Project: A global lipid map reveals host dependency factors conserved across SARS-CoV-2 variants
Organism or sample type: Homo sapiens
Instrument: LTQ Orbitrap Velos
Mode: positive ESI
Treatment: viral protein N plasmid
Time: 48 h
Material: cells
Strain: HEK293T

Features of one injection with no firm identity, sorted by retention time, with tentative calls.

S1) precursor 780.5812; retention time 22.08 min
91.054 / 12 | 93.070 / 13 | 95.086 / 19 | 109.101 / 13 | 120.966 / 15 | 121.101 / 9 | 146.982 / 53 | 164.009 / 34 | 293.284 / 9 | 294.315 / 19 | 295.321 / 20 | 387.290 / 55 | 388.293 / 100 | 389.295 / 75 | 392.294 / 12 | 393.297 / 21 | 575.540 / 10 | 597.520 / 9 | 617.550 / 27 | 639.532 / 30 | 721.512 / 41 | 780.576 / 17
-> Small ions: 121.101 C9H13+, 109.101 C8H13+, 95.086 C7H11+, 93.070 C7H9+, 91.054 C7H7+. No formula scored well. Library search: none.

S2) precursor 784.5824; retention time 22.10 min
579.582 / 3 | 601.580 / 21 | 643.575 / 2 | 724.117 / 2 | 725.573 / 100 [C42H80NO6P+•] | 726.235 / 47
-> Tentatively the lipid PC 34:0 (C42H84NO8P, [M+Na]+). A better scan would help confirm this.

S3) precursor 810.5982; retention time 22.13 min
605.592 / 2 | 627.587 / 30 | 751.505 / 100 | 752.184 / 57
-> Composition C44H86NNaO8P+; not identified further. A better scan would help confirm this.

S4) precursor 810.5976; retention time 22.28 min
146.982 / 100 [C2H5NaO4P+] | 265.253 / 2 | 467.254 / 5 [C23H41NaO6P+] | 605.551 / 44 [C39H73O4+] | 627.533 / 71 [C39H72NaO4+] | 751.526 / 27 [C41H77NaO8P+ (C3H9N lost)] | 810.599 / 11 [C44H86NNaO8P+ precursor]
-> Ion formula probably C44H86NNaO8P+. A better scan would help confirm this.

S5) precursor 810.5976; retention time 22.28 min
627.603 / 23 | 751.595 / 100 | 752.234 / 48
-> Ion formula probably C44H86NNaO8P+. A better scan would help confirm this.

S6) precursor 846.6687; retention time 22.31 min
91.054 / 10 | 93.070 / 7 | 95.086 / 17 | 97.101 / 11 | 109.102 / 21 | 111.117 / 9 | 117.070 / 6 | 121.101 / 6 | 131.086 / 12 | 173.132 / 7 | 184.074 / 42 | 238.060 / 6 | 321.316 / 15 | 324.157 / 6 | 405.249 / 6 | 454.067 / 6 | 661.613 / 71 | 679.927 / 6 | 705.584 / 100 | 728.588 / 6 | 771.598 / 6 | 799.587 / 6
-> Small ions: 173.132 C13H17+, 131.086 C10H11+, 121.101 C9H13+, 117.070 C9H9+, 111.117 C8H15+, 109.102 C8H13+, 97.101 C7H13+, 95.086 C7H11+, 93.070 C7H9+, 91.054 C7H7+. No formula scored well. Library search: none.

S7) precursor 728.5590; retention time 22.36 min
266.282 / 3 | 337.312 / 17 | 339.312 / 6 | 364.276 / 100 | 365.309 / 37 [C26H39N+•] | 390.256 / 21 | 392.319 / 56 | 710.594 / 24
-> Composition C41H79NO7P+; not identified further. Class: Glycerophospholipids. A better scan would help confirm this.

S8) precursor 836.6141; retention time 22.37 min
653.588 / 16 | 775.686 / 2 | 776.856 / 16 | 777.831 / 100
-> Ion formula probably C46H88NNaO8P+. A better scan would help confirm this. Much of the strong signal is not assigned to this ion.

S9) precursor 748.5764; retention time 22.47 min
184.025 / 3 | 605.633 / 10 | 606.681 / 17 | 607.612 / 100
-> Ion formula probably C41H81NO8P+. What was isolated is the M+2 isotope of that ion.

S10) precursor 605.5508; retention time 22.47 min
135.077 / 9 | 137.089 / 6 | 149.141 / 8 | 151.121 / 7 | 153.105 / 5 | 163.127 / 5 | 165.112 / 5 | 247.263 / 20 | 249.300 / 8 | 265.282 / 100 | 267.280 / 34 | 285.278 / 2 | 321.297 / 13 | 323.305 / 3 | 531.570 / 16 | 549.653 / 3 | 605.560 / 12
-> Ion formula probably C39H73O4+. A better scan would help confirm this. Much of the strong signal is not assigned to this ion.

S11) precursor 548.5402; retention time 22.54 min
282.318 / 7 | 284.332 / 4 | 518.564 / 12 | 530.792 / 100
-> Composition C36H70NO2+; not identified further. A better scan would help confirm this. Much of the strong signal is not assigned to this ion.

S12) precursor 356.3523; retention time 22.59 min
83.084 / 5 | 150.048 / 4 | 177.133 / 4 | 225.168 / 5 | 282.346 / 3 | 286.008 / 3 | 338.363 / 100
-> Ion formula probably C22H46NO2+. Much of the strong signal is not assigned to this ion.

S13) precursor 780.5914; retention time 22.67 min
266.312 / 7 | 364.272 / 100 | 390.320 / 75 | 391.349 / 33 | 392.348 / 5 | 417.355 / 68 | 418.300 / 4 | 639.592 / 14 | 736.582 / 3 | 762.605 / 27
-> Ion formula probably C45H83NO7P+. A better scan would help confirm this.

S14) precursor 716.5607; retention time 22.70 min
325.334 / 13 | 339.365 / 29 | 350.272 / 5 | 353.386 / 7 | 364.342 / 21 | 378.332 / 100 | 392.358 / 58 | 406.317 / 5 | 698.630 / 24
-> Ion formula probably C40H79NO7P+. A better scan would help confirm this. Much of the strong signal is not assigned to this ion.

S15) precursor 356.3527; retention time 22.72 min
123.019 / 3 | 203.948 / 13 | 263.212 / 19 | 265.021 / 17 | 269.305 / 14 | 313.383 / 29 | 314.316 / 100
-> Composition C22H46NO2+; not identified further.

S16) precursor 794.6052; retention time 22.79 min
95.086 / 6 [C7H11+] | 97.065 / 3 | 97.101 / 4 | 107.086 / 2 | 109.101 / 4 [C8H13+] | 120.966 / 9 | 121.101 / 5 [C9H13+] | 123.117 / 3 | 135.117 / 4 [C10H15+] | 146.982 / 100 [C2H5NaO4P+] | 164.009 / 17 [C2H8NNaO4P+] | 279.269 / 27 [C19H35O+] | 293.285 / 2 | 307.301 / 3 | 589.557 / 20 [C39H73O3+] | 611.539 / 18 | 631.567 / 13 [C41H75O4+] | 653.550 / 17 | 735.532 / 87 [C41H77NaO7P+ (C3H9N lost)] | 751.525 / 4 | 794.606 / 14 [C44H86NNaO7P+ precursor]
-> Tentatively the lipid PC O-36:2 (C44H86NO7P, [M+Na]+).

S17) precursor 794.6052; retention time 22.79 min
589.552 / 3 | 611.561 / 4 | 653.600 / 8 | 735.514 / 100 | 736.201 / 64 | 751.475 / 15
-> Composition C44H86NNaO7P+; not identified further. A better scan would help confirm this.

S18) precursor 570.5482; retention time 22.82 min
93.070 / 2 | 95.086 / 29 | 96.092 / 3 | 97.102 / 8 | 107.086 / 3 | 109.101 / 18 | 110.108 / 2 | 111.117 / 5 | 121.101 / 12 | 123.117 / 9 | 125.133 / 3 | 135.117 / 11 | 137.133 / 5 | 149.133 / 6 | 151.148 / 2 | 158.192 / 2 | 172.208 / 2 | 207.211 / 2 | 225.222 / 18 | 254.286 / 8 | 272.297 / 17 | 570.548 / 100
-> Small ions: 151.148 C11H19+, 149.133 C11H17+, 137.133 C10H17+, 135.117 C10H15+, 125.133 C9H17+, 123.117 C9H15+, 121.101 C9H13+, 111.117 C8H15+, 109.101 C8H13+, 107.086 C8H11+, 97.102 C7H13+, 95.086 C7H11+, 93.070 C7H9+. No formula scored well. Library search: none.

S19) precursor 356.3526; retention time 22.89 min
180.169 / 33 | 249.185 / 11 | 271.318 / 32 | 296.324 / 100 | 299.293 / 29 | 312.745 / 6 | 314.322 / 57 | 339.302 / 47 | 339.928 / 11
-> Composition C22H46NO2+; not identified further. Much of the strong signal is not assigned to this ion.

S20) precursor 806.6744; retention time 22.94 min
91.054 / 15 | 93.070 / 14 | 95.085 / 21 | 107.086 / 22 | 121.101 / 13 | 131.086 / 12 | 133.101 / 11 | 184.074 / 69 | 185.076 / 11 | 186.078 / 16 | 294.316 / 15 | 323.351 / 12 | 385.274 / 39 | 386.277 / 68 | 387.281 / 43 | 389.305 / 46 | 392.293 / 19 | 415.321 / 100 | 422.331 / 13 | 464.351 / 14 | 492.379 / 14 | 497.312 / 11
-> Small ions: 131.086 C10H11+, 121.101 C9H13+, 107.086 C8H11+, 95.085 C7H11+, 93.070 C7H9+, 91.054 C7H7+. No formula scored well. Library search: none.

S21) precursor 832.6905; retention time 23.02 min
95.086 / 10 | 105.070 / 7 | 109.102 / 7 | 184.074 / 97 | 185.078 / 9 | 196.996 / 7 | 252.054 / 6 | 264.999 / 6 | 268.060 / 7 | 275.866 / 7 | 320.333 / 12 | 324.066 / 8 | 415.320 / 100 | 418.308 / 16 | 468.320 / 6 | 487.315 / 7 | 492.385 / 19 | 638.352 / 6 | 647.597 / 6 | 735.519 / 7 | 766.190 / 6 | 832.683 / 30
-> Small ions: 109.102 C8H13+, 105.070 C8H9+, 95.086 C7H11+. No formula scored well. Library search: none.

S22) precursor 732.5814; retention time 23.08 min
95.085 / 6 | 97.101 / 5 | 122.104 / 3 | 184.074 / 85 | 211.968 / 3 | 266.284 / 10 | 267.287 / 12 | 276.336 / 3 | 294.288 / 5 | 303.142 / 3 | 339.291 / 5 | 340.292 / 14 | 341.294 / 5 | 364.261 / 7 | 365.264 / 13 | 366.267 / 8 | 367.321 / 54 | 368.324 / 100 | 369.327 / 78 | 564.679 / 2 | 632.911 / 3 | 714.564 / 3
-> Ion formula probably C41H81NO7P+. What was isolated is the M+2 isotope of that ion.
